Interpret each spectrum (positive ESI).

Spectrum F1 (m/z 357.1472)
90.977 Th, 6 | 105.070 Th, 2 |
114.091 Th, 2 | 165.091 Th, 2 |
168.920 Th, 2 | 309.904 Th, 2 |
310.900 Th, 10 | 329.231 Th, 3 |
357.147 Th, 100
Small ions: 114.091 C6H12NO+, 105.070 C8H9+. No formula scored well. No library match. Eluted at 13.1 min.

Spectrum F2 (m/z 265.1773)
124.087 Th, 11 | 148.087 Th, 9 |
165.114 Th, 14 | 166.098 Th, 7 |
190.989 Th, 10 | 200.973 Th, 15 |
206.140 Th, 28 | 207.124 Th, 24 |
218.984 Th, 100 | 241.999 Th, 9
Small ions: 166.098 C8H12N3O+, 165.114 C8H13N4+, 148.087 C8H10N3+, 124.087 C6H10N3+. No formula scored well. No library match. Eluted at 13.1 min.

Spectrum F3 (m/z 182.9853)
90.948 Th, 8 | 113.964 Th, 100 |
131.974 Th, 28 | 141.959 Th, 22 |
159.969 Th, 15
Likely inorganic or metal-containing ion. Confidence 0.80. Eluted at 13.1 min.

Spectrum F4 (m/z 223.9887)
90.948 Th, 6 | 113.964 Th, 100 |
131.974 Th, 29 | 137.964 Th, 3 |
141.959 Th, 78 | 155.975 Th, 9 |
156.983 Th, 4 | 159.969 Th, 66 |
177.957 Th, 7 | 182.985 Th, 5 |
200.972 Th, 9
Likely inorganic or metal-containing ion. Confidence 0.80. Eluted at 13.1 min.

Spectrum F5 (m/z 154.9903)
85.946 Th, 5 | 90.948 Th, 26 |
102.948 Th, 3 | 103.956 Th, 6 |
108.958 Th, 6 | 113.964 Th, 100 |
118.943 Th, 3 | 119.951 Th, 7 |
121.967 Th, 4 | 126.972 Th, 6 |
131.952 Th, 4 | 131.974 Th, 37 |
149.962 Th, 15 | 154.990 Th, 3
Likely inorganic or metal-containing ion. Confidence 0.80. Eluted at 13.1 min.

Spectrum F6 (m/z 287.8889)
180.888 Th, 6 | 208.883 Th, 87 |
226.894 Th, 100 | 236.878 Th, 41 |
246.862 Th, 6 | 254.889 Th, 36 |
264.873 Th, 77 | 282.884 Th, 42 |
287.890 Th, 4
Likely inorganic or metal-containing ion. Confidence 0.80. Eluted at 13.2 min.

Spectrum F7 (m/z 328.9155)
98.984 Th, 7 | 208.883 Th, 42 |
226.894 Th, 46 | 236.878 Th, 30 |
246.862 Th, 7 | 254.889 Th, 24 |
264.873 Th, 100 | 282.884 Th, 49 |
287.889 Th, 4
Likely inorganic or metal-containing ion. Confidence 0.80. Eluted at 13.2 min.

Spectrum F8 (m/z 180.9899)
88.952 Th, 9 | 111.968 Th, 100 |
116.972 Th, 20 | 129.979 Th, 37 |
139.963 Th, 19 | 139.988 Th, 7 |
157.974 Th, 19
Likely inorganic or metal-containing ion. Confidence 0.80. Eluted at 13.2 min.

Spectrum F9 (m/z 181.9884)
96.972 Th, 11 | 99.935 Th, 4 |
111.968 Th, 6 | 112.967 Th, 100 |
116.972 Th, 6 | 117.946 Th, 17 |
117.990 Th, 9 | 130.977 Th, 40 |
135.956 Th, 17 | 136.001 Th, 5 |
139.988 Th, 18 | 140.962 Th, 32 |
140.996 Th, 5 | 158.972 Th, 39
Likely inorganic or metal-containing ion. Confidence 0.80. Eluted at 13.2 min.

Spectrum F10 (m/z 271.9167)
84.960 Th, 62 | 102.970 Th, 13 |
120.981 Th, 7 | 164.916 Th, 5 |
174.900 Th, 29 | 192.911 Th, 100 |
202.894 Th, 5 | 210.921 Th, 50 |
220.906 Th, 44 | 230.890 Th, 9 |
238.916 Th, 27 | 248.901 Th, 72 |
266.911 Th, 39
Likely inorganic or metal-containing ion. Confidence 0.80. Eluted at 13.2 min.

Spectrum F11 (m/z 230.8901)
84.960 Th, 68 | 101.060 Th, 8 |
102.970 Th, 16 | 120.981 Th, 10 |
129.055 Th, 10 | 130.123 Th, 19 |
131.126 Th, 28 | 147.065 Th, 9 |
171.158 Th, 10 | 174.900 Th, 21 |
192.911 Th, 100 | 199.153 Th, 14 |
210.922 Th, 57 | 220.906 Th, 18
Likely inorganic or metal-containing ion. This scan alone may not settle the call. Confidence 0.78. Eluted at 13.2 min.

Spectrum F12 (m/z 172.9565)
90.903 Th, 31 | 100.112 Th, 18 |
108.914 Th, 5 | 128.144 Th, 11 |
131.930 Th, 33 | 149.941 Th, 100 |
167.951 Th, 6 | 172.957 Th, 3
Probably not a sample metabolite as such: iron adduct ion, FeC4H6N2Cl+. Confidence 0.97. Eluted at 13.2 min.

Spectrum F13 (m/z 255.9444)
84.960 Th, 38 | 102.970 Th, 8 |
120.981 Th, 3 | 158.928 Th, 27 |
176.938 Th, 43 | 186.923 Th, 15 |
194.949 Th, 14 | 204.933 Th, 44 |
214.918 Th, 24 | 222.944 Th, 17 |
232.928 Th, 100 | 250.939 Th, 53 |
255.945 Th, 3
Likely inorganic or metal-containing ion. Confidence 0.80. Eluted at 13.2 min.

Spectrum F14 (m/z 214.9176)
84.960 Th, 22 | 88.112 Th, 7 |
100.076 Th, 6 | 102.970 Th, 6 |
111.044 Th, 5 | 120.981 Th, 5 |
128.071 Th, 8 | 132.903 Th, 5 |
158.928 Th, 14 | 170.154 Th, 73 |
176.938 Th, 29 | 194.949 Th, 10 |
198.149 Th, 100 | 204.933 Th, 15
Likely inorganic or metal-containing ion. This scan alone may not settle the call. Confidence 0.78. Eluted at 13.2 min.

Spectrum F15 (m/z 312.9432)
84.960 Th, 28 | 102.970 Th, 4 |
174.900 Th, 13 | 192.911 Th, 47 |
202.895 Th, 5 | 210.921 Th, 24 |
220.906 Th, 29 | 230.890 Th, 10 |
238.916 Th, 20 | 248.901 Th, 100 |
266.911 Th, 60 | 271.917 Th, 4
Likely inorganic or metal-containing ion. Confidence 0.80. Eluted at 13.2 min.

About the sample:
Source given for the study: environmental samples
Acquired on: Q Exactive
Study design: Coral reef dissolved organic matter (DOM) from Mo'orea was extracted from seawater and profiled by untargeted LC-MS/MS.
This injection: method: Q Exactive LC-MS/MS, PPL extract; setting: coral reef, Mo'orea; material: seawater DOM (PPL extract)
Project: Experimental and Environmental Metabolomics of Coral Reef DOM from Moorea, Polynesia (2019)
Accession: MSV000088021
